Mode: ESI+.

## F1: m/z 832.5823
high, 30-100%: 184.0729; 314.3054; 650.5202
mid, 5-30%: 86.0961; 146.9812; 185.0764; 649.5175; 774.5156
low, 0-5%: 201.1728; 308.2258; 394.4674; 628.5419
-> Tentative composition C46H84NNaO8P+. Class: Glycerophospholipids. RT = 1640 s.
Fragment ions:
774.5156: C43H76NaO8P+•
649.5175: C43H69O4+
314.3054: C19H40NO2+
146.9812: C2H5NaO4P+
86.0961: C5H12N+

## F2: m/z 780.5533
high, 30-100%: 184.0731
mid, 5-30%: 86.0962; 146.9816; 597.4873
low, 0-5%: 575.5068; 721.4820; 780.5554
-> Tentative composition C42H80NNaO8P+. Class: Glycerophospholipids. RT = 1639 s.
Fragment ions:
780.5554: C42H80NNaO8P+ (precursor)
597.4873: C39H65O4+
146.9816: C2H5NaO4P+
86.0962: C5H12N+

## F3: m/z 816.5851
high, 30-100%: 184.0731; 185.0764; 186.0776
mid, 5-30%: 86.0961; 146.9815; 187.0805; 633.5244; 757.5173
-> Tentative composition C46H84NNaO7P+. Class: Glycerophospholipids. RT = 1657 s.
Fragment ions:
633.5244: C43H69O3+
146.9815: C2H5NaO4P+
86.0961: C5H12N+

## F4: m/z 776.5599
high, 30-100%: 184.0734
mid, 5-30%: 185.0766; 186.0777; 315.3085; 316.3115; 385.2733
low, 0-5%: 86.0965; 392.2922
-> Tentative composition C45H79NO7P+. This scan alone may not settle the call. RT = 1645 s.
Fragment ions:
385.2733: C25H37O3+
184.0734: C5H15NO4P+
86.0965: C5H12N+

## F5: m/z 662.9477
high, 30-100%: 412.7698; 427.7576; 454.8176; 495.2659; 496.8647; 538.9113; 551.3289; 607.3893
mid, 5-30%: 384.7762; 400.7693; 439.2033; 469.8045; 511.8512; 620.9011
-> Likely inorganic or metal-containing ion. RT = 1651 s

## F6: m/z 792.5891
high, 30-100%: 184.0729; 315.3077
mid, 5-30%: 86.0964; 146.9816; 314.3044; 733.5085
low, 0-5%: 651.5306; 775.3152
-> Tentative composition C46H83NO7P+. This scan alone may not settle the call. RT = 1654 s.
Fragment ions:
314.3044: C19H40NO2+
184.0729: C5H15NO4P+
86.0964: C5H12N+

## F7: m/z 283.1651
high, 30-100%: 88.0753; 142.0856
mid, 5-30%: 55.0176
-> Tentative composition C14H23N2O4+. RT = 1642 s.
Fragment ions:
142.0856: C7H12NO2+
88.0753: C4H10NO+
55.0176: C3H3O+

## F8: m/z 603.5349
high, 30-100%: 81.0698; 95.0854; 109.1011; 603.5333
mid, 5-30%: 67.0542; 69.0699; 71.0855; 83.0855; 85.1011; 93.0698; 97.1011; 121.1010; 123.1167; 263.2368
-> Tentative composition C39H71O4+. RT = 1643 s.
Fragment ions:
603.5333: C39H71O4+ (precursor)
263.2368: C18H31O+
123.1167: C9H15+
121.1010: C9H13+
109.1011: C8H13+
97.1011: C7H13+
95.0854: C7H11+
93.0698: C7H9+
85.1011: C6H13+
83.0855: C6H11+
81.0698: C6H9+
71.0855: C5H11+
69.0699: C5H9+
67.0542: C5H7+

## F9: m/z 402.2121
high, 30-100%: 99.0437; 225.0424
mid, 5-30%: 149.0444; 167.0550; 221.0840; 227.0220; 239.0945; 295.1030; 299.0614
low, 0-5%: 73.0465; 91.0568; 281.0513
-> Likely siloxane background ion. RT = 1650 s

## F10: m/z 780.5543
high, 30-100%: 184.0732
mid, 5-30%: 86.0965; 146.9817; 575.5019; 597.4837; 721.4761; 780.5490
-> Probably PC 36:5, C44H78NO8P, as [M+H]+. RT = 1653 s.
Fragment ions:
780.5490: C44H79NO8P+ (precursor)
721.4761: C41H70O8P+ loss of C3H9N
575.5019: C37H67O4+
184.0732: C5H15NO4P+
86.0965: C5H12N+

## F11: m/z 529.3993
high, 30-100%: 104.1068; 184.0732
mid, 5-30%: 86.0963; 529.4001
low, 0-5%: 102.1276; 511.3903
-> Low-mass fragments fit 104.1068 C5H14NO+, 86.0963 C5H12N+. Commonly read as 104.1068 (choline), though other structures fit. RT = 1644 s

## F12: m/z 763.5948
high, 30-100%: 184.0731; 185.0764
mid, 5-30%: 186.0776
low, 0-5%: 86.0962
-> Tentative composition C41H84N2O8P+. RT = 1646 s.
Fragment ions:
184.0731: C5H15NO4P+
86.0962: C5H12N+

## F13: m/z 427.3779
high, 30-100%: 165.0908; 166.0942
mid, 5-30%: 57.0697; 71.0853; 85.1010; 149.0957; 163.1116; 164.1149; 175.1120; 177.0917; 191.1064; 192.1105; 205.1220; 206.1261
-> Ion C26H51O4+, likely [M+H]+ of C26H50O4; structure open. Class: Fatty Acyls. This scan alone may not settle the call. RT = 1649 s.
Possible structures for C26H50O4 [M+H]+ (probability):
bis (2ethylhexyl) sebacate, CCCCC(CC)COC(=O)CCCCCCCCC(=O)OCC(CC)CCCC (0.19)
Dioctyl sebacate, CCCCCCCCOC(=O)CCCCCCCCC(=O)OCCCCCCCC (0.12)
bis(6-methylheptyl) decanedioate, CC(C)CCCCCOC(=O)CCCCCCCCC(=O)OCCCCCC(C)C (0.03)
none of these (0.66)
Fragment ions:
175.1120: C12H15O+
165.0908: C10H13O2+
163.1116: C11H15O+
149.0957: C10H13O+
85.1010: C6H13+
71.0853: C5H11+
57.0697: C4H9+

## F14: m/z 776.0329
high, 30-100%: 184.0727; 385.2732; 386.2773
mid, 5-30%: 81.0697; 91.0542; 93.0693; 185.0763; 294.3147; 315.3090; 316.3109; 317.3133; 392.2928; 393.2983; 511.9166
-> Low-mass fragments fit 93.0693 C7H9+, 91.0542 C7H7+, 81.0697 C6H9+. RT = 1652 s

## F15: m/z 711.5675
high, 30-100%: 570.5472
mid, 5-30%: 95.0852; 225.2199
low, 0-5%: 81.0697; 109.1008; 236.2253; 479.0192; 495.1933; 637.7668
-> Ranked ion formulas (unconfirmed): C42H80O6P+ 0.27; C44H75N2O5+ 0.12. Losses from the precursor: C2H8NO4P to 570.5472. Low-mass fragments fit 95.0852 C7H11+. RT = 1644 s

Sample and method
Organism or sample type: Homo sapiens
MS platform: Orbitrap Eclipse
Study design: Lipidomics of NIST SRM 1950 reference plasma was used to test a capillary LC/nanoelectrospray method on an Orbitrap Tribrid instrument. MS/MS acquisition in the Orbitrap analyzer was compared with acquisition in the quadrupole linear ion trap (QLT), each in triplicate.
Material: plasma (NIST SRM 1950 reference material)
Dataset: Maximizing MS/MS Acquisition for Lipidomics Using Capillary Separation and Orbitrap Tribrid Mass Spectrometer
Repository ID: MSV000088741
